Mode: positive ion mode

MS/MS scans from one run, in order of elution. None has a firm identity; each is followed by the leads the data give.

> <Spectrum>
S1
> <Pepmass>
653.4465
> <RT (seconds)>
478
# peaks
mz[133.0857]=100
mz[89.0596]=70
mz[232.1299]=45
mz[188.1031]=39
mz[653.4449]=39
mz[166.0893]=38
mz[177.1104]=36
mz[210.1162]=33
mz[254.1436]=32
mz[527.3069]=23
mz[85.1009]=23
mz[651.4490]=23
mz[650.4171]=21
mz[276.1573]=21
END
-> By mass alone: 133.0857 C6H13O3+, 89.0596 C4H9O2+, 85.1009 C6H13+.

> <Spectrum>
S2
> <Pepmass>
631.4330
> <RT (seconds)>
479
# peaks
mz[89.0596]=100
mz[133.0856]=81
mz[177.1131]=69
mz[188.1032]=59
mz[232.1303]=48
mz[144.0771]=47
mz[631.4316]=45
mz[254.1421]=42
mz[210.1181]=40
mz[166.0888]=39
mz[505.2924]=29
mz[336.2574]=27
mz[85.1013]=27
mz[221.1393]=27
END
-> By mass alone: 133.0856 C6H13O3+, 89.0596 C4H9O2+, 85.1013 C6H13+.

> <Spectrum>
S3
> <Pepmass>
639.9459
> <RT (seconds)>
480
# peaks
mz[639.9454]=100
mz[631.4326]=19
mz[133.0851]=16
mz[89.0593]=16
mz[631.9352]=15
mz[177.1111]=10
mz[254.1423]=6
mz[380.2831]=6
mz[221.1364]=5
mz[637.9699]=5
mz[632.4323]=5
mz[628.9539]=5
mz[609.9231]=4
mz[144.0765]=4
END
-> By mass alone: 144.0765 C5H10N3O2+, 89.0593 C4H9O2+.

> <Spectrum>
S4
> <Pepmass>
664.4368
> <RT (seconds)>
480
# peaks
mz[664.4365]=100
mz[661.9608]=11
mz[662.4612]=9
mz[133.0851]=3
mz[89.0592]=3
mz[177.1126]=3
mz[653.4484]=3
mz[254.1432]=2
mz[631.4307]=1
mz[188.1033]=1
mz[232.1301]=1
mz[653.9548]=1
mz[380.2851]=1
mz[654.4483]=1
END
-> By mass alone: 89.0592 C4H9O2+.

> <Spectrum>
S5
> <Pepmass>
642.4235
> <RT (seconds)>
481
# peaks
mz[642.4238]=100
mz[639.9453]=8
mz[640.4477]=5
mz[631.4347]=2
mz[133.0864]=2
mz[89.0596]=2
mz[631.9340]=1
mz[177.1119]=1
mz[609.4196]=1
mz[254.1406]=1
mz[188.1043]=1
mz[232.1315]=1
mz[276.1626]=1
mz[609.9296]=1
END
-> By mass alone: 133.0864 C6H13O3+, 89.0596 C4H9O2+.

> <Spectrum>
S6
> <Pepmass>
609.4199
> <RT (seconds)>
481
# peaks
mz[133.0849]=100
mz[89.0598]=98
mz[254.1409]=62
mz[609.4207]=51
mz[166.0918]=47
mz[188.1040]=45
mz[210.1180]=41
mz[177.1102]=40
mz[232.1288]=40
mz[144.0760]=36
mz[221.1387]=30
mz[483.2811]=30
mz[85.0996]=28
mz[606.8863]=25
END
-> By mass alone: 144.0760 C5H10N3O2+, 89.0598 C4H9O2+.

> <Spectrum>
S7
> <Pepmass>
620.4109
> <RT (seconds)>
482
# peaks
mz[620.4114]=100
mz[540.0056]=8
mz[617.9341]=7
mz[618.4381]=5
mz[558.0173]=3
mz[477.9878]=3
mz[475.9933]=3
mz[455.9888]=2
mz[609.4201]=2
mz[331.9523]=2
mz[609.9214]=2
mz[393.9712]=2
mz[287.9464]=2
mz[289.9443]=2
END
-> No confident match or formula.

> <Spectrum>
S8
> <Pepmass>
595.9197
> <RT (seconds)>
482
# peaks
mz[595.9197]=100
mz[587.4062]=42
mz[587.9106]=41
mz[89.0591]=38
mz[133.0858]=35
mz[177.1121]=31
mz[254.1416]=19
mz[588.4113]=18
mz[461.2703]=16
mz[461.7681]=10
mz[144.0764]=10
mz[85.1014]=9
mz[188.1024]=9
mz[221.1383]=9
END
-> By mass alone: 144.0764 C5H10N3O2+, 133.0858 C6H13O3+, 89.0591 C4H9O2+, 85.1014 C6H13+.

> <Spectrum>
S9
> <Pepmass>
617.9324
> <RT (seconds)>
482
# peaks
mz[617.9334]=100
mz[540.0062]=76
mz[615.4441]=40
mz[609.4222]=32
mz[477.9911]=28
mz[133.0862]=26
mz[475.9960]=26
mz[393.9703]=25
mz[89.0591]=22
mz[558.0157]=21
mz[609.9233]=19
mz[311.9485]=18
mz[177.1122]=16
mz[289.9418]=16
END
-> Reads as inorganic or metal-containing ion. This scan alone may not settle the call. Estimated probability 0.78.

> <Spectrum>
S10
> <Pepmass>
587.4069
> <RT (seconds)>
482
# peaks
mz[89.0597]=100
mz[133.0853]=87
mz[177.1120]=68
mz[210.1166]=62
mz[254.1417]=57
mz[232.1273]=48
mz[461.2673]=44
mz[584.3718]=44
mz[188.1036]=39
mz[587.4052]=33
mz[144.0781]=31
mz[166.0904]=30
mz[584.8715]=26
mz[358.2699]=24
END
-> By mass alone: 89.0597 C4H9O2+. Formula candidates: C32H60O7P+ (score 0.21, explains 74%).

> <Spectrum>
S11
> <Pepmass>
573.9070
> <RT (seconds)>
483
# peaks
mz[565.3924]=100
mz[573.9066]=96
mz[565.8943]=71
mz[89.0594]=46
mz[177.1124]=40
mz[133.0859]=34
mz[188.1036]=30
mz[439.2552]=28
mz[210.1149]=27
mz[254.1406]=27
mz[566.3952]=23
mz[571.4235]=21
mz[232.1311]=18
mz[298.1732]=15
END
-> By mass alone: 133.0859 C6H13O3+, 89.0594 C4H9O2+.

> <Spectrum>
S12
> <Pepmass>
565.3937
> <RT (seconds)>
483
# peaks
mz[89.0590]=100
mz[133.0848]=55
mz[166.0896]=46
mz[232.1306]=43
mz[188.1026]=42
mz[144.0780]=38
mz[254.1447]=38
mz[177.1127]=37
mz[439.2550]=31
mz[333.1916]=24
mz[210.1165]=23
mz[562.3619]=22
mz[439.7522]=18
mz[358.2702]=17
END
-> By mass alone: 89.0590 C4H9O2+.

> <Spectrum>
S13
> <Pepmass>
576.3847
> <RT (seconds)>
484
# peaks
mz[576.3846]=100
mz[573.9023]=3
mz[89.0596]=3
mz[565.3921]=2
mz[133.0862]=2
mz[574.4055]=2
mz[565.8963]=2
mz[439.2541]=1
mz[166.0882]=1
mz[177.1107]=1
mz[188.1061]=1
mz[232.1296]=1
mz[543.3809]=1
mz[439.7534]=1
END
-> By mass alone: 133.0862 C6H13O3+, 89.0596 C4H9O2+.

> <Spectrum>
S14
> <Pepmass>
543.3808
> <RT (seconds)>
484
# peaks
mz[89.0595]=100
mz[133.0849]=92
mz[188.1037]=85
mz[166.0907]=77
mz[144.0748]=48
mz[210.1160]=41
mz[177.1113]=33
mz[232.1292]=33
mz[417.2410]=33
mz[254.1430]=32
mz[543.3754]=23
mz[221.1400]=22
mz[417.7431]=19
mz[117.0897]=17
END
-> By mass alone: 89.0595 C4H9O2+.

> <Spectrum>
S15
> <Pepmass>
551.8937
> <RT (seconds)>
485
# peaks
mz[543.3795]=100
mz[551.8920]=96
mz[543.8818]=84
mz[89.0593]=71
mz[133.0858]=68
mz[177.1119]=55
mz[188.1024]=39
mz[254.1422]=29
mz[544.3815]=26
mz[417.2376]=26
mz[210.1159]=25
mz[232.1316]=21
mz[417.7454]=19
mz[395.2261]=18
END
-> By mass alone: 133.0858 C6H13O3+, 89.0593 C4H9O2+.

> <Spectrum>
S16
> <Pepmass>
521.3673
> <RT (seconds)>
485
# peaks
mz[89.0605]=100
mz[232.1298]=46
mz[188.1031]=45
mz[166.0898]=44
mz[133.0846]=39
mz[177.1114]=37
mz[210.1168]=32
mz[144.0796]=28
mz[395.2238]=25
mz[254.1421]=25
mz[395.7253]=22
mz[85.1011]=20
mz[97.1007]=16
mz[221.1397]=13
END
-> By mass alone: 97.1007 C7H13+, 85.1011 C6H13+.

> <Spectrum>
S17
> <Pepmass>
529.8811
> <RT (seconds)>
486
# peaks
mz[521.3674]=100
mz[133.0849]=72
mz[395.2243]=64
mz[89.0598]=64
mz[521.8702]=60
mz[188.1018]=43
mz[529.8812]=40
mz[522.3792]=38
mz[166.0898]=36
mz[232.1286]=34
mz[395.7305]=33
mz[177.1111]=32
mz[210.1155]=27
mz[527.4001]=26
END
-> By mass alone: 89.0598 C4H9O2+.

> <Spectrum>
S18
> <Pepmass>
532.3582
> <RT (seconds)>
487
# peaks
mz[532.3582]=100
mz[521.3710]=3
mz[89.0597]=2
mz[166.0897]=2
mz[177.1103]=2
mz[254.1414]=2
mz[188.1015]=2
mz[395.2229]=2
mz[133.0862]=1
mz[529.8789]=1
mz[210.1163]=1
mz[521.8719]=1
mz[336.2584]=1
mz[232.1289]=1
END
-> By mass alone: 133.0862 C6H13O3+, 89.0597 C4H9O2+.

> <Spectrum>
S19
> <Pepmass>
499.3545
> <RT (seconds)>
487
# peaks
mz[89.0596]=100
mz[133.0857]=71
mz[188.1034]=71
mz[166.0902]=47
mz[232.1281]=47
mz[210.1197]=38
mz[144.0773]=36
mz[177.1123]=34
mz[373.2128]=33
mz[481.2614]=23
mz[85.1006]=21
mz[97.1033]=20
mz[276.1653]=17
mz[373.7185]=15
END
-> By mass alone: 133.0857 C6H13O3+, 89.0596 C4H9O2+, 85.1006 C6H13+.

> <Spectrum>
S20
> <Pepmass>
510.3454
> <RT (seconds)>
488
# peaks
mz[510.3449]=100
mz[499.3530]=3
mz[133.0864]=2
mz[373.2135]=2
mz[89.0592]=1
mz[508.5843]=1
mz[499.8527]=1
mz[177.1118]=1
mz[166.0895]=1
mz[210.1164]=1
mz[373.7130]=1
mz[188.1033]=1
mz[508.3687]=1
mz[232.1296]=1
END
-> Best ion formula, uncertain: C25H54NO5P2+. This scan alone may not settle the call.

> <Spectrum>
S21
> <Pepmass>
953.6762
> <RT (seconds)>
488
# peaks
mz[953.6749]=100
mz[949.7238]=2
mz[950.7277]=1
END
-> Best ion formula, uncertain: C48H98NaO16+. Another ion of the same compound would help confirm this.

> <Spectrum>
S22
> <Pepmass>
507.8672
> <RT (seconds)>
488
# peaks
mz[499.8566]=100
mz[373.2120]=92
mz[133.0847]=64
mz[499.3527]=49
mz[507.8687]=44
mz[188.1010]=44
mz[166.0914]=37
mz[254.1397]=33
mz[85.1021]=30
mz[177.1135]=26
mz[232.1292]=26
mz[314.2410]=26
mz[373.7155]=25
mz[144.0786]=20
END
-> No confident match or formula.

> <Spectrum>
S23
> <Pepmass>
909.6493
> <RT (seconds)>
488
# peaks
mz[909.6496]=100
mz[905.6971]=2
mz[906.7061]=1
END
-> Best ion formula, uncertain: C46H94NaO15+. Another ion of the same compound would help confirm this.

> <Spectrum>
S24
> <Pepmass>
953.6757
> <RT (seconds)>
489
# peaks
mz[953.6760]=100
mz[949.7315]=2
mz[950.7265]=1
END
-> Composition C48H98NaO16+; not identified further. Another ion of the same compound would help confirm this.

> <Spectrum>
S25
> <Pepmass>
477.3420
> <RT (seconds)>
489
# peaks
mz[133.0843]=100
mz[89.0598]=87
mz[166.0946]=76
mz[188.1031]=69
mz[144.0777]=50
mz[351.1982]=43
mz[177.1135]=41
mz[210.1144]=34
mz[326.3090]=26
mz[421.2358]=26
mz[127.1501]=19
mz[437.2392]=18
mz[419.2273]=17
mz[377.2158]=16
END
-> By mass alone: 89.0598 C4H9O2+.

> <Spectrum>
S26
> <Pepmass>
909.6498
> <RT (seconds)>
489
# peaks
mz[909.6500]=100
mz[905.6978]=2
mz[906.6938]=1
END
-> Best ion formula, uncertain: C46H94NaO15+. Another ion of the same compound would help confirm this.

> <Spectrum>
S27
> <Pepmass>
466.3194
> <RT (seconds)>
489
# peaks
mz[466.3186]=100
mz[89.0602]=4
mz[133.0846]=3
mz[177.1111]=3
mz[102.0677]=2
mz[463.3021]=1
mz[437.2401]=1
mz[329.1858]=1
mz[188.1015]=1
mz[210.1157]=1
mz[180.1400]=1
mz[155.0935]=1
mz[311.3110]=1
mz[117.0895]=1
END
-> By mass alone: 89.0602 C4H9O2+.

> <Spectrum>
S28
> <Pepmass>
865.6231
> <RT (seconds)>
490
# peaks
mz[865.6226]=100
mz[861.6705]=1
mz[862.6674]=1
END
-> Best ion formula, uncertain: C44H90NaO14+. Another ion of the same compound would help confirm this.

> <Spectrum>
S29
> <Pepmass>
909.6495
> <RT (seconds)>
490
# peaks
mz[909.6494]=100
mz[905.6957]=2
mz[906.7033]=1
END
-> Best ion formula, uncertain: C46H94NaO15+. Another ion of the same compound would help confirm this.
